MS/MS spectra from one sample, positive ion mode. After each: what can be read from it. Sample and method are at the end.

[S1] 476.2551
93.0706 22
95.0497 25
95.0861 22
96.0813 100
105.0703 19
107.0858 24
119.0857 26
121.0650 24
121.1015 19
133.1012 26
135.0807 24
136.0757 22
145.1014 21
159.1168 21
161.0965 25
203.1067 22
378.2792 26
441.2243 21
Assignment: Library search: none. Ranked ion formulas (unconfirmed): C26H39NO5P+ (95% of fragment height). Mass differences fit H3PO4 to 378.2792. Small ions: 159.1168 C12H15+, 135.0807 C9H11O+, 133.1012 C10H13+, 121.1015 C9H13+, 121.0650 C8H9O+, 119.0857 C9H11+, 107.0858 C8H11+, 105.0703 C8H9+, 96.0813 C6H10N+, 95.0861 C7H11+, 95.0497 C6H7O+, 93.0706 C7H9+. Retention time: 571 s.

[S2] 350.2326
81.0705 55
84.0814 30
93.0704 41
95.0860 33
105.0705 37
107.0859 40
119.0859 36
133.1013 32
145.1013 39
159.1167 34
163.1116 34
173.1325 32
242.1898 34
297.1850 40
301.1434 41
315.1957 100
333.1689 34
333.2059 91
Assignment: Ion formula probably C20H32NO4+. Another ion of the same compound would help confirm this. (p = 0.67). Retention time: 572 s.
Peaks: 315.1957 C20H27O3+ (loss of H2O + NH3); 297.1850 C20H25O2+ (loss of 2 H2O + NH3); 173.1325 C13H17+; 163.1116 C11H15O+; 159.1167 C12H15+; 133.1013 C10H13+; 119.0859 C9H11+; 107.0859 C8H11+; 105.0705 C8H9+; 95.0860 C7H11+; 93.0704 C7H9+; 81.0705 C6H9+

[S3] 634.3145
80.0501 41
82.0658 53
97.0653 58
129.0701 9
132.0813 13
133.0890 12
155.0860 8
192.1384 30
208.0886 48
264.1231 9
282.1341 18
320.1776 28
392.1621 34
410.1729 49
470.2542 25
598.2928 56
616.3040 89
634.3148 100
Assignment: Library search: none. Ranked ion formulas (unconfirmed): C33H49NO9P+ (100% of fragment height); C38H45NNaO6+ (100% of fragment height). If right, neutral C33H48NO9P, [M+H]+. Under C33H49NO9P+: main product ions: 616.3040 C33H47NO8P+, 598.2928 C33H45NO7P+, 410.1729 C20H29NO6P+, 392.1621 C20H27NO5P+, 282.1341 C14H20NO5+, 264.1231 C14H18NO4+, 192.1384 C12H18NO+, 155.0860 C12H11+, 132.0813 C9H10N+, 129.0701 C10H9+, 97.0653 C6H9O+, 82.0658 C5H8N+, 80.0501 C5H6N+. Retention time: 572 s.

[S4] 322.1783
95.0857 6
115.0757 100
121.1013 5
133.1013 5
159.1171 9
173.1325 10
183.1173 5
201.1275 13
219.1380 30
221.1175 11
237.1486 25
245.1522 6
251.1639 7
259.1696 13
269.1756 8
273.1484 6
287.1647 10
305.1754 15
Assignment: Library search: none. No confident formula. Small ions: 173.1325 C13H17+, 159.1171 C12H15+, 133.1013 C10H13+, 121.1013 C9H13+, 115.0757 C6H11O2+, 95.0857 C7H11+. Retention time: 573 s.

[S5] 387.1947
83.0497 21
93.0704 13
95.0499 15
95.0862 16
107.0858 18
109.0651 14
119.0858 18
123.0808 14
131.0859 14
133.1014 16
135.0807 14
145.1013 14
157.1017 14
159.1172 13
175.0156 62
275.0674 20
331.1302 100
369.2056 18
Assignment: C21H32KO4+; most likely C21H32O4 as [M+K]+. No structure assigned. This scan alone may not settle the call. (p = 0.77). Retention time: 574 s.
Peaks: 175.0156 C8H8KO2+; 159.1172 C12H15+; 157.1017 C12H13+; 135.0807 C9H11O+; 133.1014 C10H13+; 131.0859 C10H11+; 123.0808 C8H11O+; 119.0858 C9H11+; 109.0651 C7H9O+; 107.0858 C8H11+; 95.0862 C7H11+; 95.0499 C6H7O+; 93.0704 C7H9+; 83.0497 C5H7O+

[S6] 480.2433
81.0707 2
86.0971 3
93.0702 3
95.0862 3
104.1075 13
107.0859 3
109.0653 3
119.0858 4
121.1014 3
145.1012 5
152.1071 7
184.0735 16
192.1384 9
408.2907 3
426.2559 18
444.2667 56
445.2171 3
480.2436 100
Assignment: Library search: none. No confident formula. Small ions: 119.0858 C9H11+, 104.1075 C5H14NO+, 95.0862 C7H11+. Retention time: 575 s.

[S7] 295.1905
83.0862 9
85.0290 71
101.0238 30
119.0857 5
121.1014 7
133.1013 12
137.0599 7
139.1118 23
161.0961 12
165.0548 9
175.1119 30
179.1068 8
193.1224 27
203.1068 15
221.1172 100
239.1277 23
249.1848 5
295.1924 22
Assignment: C17H27O4+; most likely C17H26O4 as [M+H]+. No structure assigned. (p = 0.87). Retention time: 576 s.
Peaks: 295.1924 precursor; 239.1277 C13H19O4+ (loss of C4H8); 221.1172 C13H17O3+ (loss of C4H10O); 193.1224 C12H17O2+; 179.1068 C11H15O2+; 175.1119 C12H15O+; 165.0548 C9H9O3+; 161.0961 C11H13O+; 139.1118 C9H15O+; 137.0599 C8H9O2+; 133.1013 C10H13+; 121.1014 C9H13+; 119.0857 C9H11+; 101.0238 C4H5O3+; 85.0290 C4H5O2+; 83.0862 C6H11+

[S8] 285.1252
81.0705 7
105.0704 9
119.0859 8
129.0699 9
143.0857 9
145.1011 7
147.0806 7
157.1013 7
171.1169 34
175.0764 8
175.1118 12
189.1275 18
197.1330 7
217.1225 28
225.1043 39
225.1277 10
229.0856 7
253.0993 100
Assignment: Ion formula probably C15H22ClO3+. (p = 0.64). Retention time: 577 s.
Peaks: 253.0993 C14H18ClO2+ (loss of CH4O); 225.1043 C13H18ClO+ (loss of C2H4O2); 217.1225 C14H17O2+ (loss of CH5ClO); 197.1330 C15H17+ (loss of H5ClO3); 189.1275 C13H17O+ (loss of C2H5ClO2); 175.1118 C12H15O+; 171.1169 C13H15+; 157.1013 C12H13+; 147.0806 C10H11O+; 143.0857 C11H11+; 129.0699 C10H9+; 119.0859 C9H11+; 105.0704 C8H9+; 81.0705 C6H9+

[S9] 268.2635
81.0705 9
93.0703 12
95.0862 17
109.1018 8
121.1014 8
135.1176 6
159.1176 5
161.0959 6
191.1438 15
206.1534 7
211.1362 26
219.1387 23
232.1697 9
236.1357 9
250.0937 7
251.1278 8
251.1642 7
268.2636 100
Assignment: Composition C17H34NO+; not identified further. This scan alone may not settle the call. Retention time: 578 s.

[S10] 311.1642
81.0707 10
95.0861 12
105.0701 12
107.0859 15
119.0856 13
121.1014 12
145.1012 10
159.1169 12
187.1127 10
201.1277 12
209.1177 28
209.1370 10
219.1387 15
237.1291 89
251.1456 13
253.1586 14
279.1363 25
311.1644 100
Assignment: Ion formula probably C20H23O3+. This scan alone may not settle the call. (p = 0.74). Retention time: 580 s.
Peaks: 311.1644 precursor; 253.1586 C18H21O+ (loss of C2H2O2); 237.1291 C17H17O+ (loss of C3H6O2); 219.1387 C14H19O2+ (loss of C6H4O); 209.1177 C12H17O3+; 201.1277 C14H17O+; 187.1127 C13H15O+; 159.1169 C12H15+; 121.1014 C9H13+; 119.0856 C9H11+; 107.0859 C8H11+; 105.0701 C8H9+; 95.0861 C7H11+; 81.0707 C6H9+

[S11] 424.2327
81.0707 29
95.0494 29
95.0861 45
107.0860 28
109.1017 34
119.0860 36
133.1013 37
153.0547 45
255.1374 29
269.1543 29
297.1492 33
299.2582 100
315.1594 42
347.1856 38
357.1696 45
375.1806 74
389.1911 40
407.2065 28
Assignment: C22H34NO7+; most likely C22H30O7 as [M+NH4]+. No structure assigned. (p = 0.97). Retention time: 581 s.
Peaks: 407.2065 C22H31O7+ (loss of NH3); 375.1806 C21H27O6+ (loss of CH7NO); 357.1696 C21H25O5+ (loss of CH9NO2); 347.1856 C20H27O5+ (loss of C2H7NO2); 315.1594 C19H23O4+; 297.1492 C19H21O3+; 153.0547 C8H9O3+; 133.1013 C10H13+; 119.0860 C9H11+; 109.1017 C8H13+; 107.0860 C8H11+; 95.0861 C7H11+; 95.0494 C6H7O+; 81.0707 C6H9+

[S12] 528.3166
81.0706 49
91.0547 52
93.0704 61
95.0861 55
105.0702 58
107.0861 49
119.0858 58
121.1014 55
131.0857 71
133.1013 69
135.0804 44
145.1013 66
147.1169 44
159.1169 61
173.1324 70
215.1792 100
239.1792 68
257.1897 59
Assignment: Ion formula probably C27H46NO9+. (p = 0.60). Retention time: 584 s.
Peaks: 215.1792 C16H23+; 173.1324 C13H17+; 159.1169 C12H15+; 147.1169 C11H15+; 135.0804 C9H11O+; 133.1013 C10H13+; 131.0857 C10H11+; 121.1014 C9H13+; 119.0858 C9H11+; 107.0861 C8H11+; 105.0702 C8H9+; 95.0861 C7H11+; 93.0704 C7H9+; 91.0547 C7H7+; 81.0706 C6H9+

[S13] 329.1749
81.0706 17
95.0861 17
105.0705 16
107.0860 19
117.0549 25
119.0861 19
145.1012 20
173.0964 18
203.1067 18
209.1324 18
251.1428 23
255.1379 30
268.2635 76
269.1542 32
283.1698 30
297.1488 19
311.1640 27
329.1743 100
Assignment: Composition C20H25O4+; not identified further. (p = 1.00). Retention time: 587 s.
Peaks: 329.1743 precursor; 297.1488 C19H21O3+ (loss of CH4O); 283.1698 C19H23O2+ (loss of CH2O2); 269.1542 C18H21O2+ (loss of C2H4O2); 255.1379 C17H19O2+ (loss of C3H6O2); 209.1324 C16H17+; 203.1067 C13H15O2+; 119.0861 C9H11+; 117.0549 C5H9O3+; 107.0860 C8H11+; 105.0705 C8H9+; 95.0861 C7H11+; 81.0706 C6H9+

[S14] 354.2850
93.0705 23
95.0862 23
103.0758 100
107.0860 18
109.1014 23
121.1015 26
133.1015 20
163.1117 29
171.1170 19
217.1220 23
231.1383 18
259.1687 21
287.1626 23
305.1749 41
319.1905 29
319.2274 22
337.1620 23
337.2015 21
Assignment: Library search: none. No confident formula. Small ions: 133.1015 C10H13+, 121.1015 C9H13+, 109.1014 C8H13+, 107.0860 C8H11+, 103.0758 C5H11O2+, 95.0862 C7H11+, 93.0705 C7H9+. Retention time: 591 s.

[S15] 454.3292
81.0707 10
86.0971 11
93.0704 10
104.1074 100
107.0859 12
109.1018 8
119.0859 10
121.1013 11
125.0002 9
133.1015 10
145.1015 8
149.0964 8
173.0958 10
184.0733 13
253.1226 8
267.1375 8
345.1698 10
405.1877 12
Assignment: Tentatively the lipid LPC O-14:0 (C22H48NO6P, [M+H]+). (p = 0.54). Retention time: 591 s.
Peaks: 267.1375 C11H24O5P+; 184.0733 C5H15NO4P+; 149.0964 C10H13O+; 133.1015 C10H13+; 125.0002 C2H6O4P+; 121.1013 C9H13+; 119.0859 C9H11+; 109.1018 C8H13+; 107.0859 C8H11+; 104.1074 C5H14NO+; 93.0704 C7H9+; 86.0971 C5H12N+; 81.0707 C6H9+

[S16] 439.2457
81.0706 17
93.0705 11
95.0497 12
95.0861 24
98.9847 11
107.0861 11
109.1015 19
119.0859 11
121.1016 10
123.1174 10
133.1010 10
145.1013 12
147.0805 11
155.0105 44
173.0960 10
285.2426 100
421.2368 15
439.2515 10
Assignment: Likely the lipid LPG 14:0 (C20H41O9P, [M+H-H2O]+). (p = 0.70). Retention time: 592 s.
Peaks: 439.2515 precursor; 421.2368 C20H38O7P+ (loss of H2O); 285.2426 C17H33O3+; 155.0105 C3H8O5P+; 147.0805 C10H11O+; 133.1010 C10H13+; 123.1174 C9H15+; 121.1016 C9H13+; 119.0859 C9H11+; 109.1015 C8H13+; 107.0861 C8H11+; 98.9847 H4O4P+; 95.0861 C7H11+; 95.0497 C6H7O+; 93.0705 C7H9+; 81.0706 C6H9+

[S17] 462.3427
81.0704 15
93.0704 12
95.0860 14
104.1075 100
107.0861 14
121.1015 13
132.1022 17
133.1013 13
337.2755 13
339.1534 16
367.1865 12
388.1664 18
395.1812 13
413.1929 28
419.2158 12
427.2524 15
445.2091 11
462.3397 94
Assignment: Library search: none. Ranked ion formulas (unconfirmed): C24H48NO7+ (57% of fragment height). Small ions: 133.1013 C10H13+, 132.1022 C6H14NO2+, 121.1015 C9H13+, 107.0861 C8H11+, 104.1075 C5H14NO+, 95.0860 C7H11+, 93.0704 C7H9+, 81.0704 C6H9+. Retention time: 592 s.

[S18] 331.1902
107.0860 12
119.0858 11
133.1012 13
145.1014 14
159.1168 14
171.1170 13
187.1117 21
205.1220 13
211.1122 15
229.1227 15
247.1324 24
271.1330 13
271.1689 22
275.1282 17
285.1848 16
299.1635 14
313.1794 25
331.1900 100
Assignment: Composition C20H27O4+; not identified further. (p = 1.00). Retention time: 592 s.
Peaks: 331.1900 precursor; 275.1282 C16H19O4+ (loss of C4H8); 271.1330 C17H19O3+ (loss of C3H8O); 229.1227 C15H17O2+; 211.1122 C15H15O+; 187.1117 C13H15O+; 171.1170 C13H15+; 159.1168 C12H15+; 133.1012 C10H13+; 119.0858 C9H11+; 107.0860 C8H11+

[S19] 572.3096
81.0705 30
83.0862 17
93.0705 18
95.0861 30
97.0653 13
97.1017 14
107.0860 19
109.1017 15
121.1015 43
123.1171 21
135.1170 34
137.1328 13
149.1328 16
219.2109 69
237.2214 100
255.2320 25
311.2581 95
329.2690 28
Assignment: Likely the lipid SQMG 16:1 (C25H46O11S, [M+NH4]+). (p = 0.78). Retention time: 597 s.
Peaks: 329.2690 C19H37O4+; 311.2581 C19H35O3+; 255.2320 C16H31O2+; 237.2214 C16H29O+; 219.2109 C16H27+; 149.1328 C11H17+; 137.1328 C10H17+; 135.1170 C10H15+; 123.1171 C9H15+; 121.1015 C9H13+; 109.1017 C8H13+; 107.0860 C8H11+; 97.1017 C7H13+; 97.0653 C6H9O+; 95.0861 C7H11+; 93.0705 C7H9+; 83.0862 C6H11+; 81.0705 C6H9+

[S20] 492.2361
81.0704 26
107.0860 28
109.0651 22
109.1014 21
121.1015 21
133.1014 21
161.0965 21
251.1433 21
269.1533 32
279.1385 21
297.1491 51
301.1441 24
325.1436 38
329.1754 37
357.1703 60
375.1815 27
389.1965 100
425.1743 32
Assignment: Ion formula probably C24H39KNO7+. Another ion of the same compound would help confirm this. (p = 0.53). Retention time: 599 s.
Peaks: 425.1743 C23H30KO5+ (loss of CH9NO2); 375.1815 C21H27O6+; 357.1703 C21H25O5+; 329.1754 C18H28KNO2+•; 325.1436 C15H26KO5+; 301.1441 C16H24KNO2+•; 297.1491 C17H24KNO+•; 279.1385 C17H22KN+•; 269.1533 C13H26KO3+; 251.1433 C18H19O+; 161.0965 C11H13O+; 133.1014 C10H13+; 121.1015 C9H13+; 109.1014 C8H13+; 109.0651 C7H9O+; 107.0860 C8H11+; 81.0704 C6H9+

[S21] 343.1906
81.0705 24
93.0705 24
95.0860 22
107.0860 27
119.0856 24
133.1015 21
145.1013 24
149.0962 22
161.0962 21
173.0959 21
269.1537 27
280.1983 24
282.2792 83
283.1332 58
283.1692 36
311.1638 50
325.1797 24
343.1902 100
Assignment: Composition C21H27O4+; not identified further. (p = 0.99). Retention time: 599 s.
Peaks: 343.1902 precursor; 283.1692 C19H23O2+ (loss of C2H4O2); 283.1332 C18H19O3+ (loss of C3H8O); 269.1537 C18H21O2+ (loss of C3H6O2); 161.0962 C11H13O+; 149.0962 C10H13O+; 133.1015 C10H13+; 119.0856 C9H11+; 107.0860 C8H11+; 95.0860 C7H11+; 93.0705 C7H9+; 81.0705 C6H9+

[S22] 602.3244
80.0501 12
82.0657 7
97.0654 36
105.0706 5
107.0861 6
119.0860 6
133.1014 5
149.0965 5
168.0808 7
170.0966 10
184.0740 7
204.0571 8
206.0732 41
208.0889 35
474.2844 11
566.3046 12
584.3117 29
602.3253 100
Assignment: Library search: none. No confident formula. Mass differences fit 2 H2O to 566.3046. Small ions: 170.0966 C12H12N+, 149.0965 C10H13O+, 133.1014 C10H13+, 119.0860 C9H11+, 107.0861 C8H11+, 105.0706 C8H9+, 97.0654 C6H9O+, 82.0657 C5H8N+, 80.0501 C5H6N+. Retention time: 600 s.

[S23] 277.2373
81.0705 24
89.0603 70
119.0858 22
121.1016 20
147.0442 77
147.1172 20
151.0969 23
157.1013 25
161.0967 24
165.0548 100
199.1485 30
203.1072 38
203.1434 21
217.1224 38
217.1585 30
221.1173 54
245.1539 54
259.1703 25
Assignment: Composition C15H33O4+; not identified further. This scan alone may not settle the call. Some main peaks are unassigned, so the spectrum may be mixed. Retention time: 602 s.

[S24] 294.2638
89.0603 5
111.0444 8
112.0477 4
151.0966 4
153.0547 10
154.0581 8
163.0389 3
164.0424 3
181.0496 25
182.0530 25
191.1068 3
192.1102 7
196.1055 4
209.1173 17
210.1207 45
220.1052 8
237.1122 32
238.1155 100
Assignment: C15H36NO4+; most likely C15H32O4 as [M+NH4]+. No structure assigned. Some main peaks are unassigned, so the spectrum may be mixed. Retention time: 602 s.

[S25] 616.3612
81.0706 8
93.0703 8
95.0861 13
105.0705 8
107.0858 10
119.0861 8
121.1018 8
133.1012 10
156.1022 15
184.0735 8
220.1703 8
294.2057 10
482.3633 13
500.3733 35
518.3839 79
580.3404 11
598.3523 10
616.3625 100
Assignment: Ion formula probably C31H55NO9P+. Another ion of the same compound would help confirm this. (p = 0.63). Retention time: 603 s.
Peaks: 616.3625 precursor; 598.3523 C31H53NO8P+ (loss of H2O); 580.3404 C31H51NO7P+ (loss of 2 H2O); 220.1703 C14H22NO+; 184.0735 C5H15NO4P+; 156.1022 C8H14NO2+; 133.1012 C10H13+; 121.1018 C9H13+; 119.0861 C9H11+; 107.0858 C8H11+; 105.0705 C8H9+; 95.0861 C7H11+; 93.0703 C7H9+; 81.0706 C6H9+

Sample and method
Source given for the study: environmental samples
MS platform: Q Exactive
Preparation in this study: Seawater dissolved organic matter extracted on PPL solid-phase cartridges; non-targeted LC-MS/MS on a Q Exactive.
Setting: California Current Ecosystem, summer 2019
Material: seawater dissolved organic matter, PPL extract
Extract: PPL solid-phase extraction
Title: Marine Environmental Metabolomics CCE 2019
